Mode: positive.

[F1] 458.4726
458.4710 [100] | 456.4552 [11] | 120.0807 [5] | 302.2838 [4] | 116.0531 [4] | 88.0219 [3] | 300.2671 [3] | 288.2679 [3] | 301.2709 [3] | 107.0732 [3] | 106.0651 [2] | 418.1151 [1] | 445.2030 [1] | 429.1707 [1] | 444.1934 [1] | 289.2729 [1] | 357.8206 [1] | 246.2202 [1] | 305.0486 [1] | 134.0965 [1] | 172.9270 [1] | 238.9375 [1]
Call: Best ion formula, uncertain: C32H60N+. Retention time: 5.1 min.

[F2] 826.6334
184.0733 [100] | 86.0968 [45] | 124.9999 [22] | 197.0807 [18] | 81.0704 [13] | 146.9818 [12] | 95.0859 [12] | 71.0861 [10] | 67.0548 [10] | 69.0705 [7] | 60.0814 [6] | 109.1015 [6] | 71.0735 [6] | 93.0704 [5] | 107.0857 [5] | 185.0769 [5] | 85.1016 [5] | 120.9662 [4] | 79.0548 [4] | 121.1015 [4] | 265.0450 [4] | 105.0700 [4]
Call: Best ion formula, uncertain: C47H89NO8P+. Retention time: 5.3 min.
Annotated peaks: 60.0814: C3H10N+; 67.0548: C5H7+; 69.0705: C5H9+; 71.0861: C5H11+; 79.0548: C6H7+; 81.0704: C6H9+; 85.1016: C6H13+; 86.0968: C5H12N+; 93.0704: C7H9+; 95.0859: C7H11+; 105.0700: C8H9+; 107.0857: C8H11+; 109.1015: C8H13+; 121.1015: C9H13+; 124.9999: C2H6O4P+; 184.0733: C5H15NO4P+; 197.0807: C10H13O4+

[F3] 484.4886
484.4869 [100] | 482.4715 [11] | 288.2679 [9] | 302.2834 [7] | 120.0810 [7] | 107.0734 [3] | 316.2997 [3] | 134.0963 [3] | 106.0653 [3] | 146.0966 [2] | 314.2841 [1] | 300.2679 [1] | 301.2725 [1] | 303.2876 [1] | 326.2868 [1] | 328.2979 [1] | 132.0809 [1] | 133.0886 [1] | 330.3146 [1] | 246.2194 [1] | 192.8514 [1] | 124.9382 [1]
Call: Small ions: 146.0966 C10H12N+, 134.0963 C9H12N+, 132.0809 C9H10N+, 120.0810 C8H10N+, 106.0653 C7H8N+. Possible markers: 120.0810 (phenylalanine immonium). No formula scored well. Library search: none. Retention time: 5.2 min.

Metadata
Sample origin: Mus musculus
Acquired on: Q Exactive Plus
Intestine segment position: B
Treatment: benznidazole
Material: large intestine tissue
Health: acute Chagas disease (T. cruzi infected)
Time: 10 days of treatment
Study: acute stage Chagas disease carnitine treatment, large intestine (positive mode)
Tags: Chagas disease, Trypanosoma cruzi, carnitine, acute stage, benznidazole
